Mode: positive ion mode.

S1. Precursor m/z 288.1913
72.0811 100 <C4H10N+> / 100.0756 17 <C5H10NO+> / 158.0808 12 <C7H12NO3+> / 288.1910 42 <C13H26N3O4+ precursor>.
-> Ion C13H26N3O4+, likely [M+H]+ of C13H25N3O4; structure open. It comes off at 2.3 min.

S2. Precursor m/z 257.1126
55.9287 5 / 59.9116 5 / 68.9285 6 / 91.9927 5 / 94.1143 7 / 108.0442 13 <C6H6NO+> / 125.0707 40 <C6H9N2O+> / 140.0680 24 / 144.8182 5 / 149.0230 7 <C8H5O3+> / 207.1436 6 / 240.0857 27 <C11H14NO5+ (loss of NH3)> / 257.1127 100 <C11H17N2O5+ precursor>.
-> Ion C11H17N2O5+, likely [M+H]+ of C11H16N2O5; structure open. It comes off at 2.3 min.
Structure candidates for C11H16N2O5 [M+H]+, most likely first: 1-(beta-Ribofuranosyl)-1,4-dihydronicotinamide, NC(=O)C1=CN(C2OC(CO)C(O)C2O)C=CC1, p=34%; NC(=O)C1=CC=CN(C2OC(CO)C(O)C2O)C1, p=13%; NC(=O)C1=CN(C2OC(CO)C(O)C2O)CC=C1, p=9%; other, p=44%

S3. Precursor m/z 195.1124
68.9295 4 / 94.0979 6 / 125.0706 35 <C6H9N2O+ (loss of C4H6O)> / 126.9094 4 / 149.1070 22 <C9H13N2+ (loss of CH2O2)> / 153.0655 9 <C7H9N2O2+ (loss of C3H6)> / 177.1019 57 <C10H13N2O+ (loss of H2O)> / 195.1123 100 <C10H15N2O2+ precursor>.
-> Composition C10H15N2O2+; not identified further. A better scan would help confirm this. It comes off at 2.3 min.

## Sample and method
Method: positive ionization, MS/MS, C18 HPLC-HRMS
Run type: pooled QC
Study: Comparative metabolomics with Metaboseek reveals functions of peroxisomal alpha-oxidation in C. elegans
MassIVE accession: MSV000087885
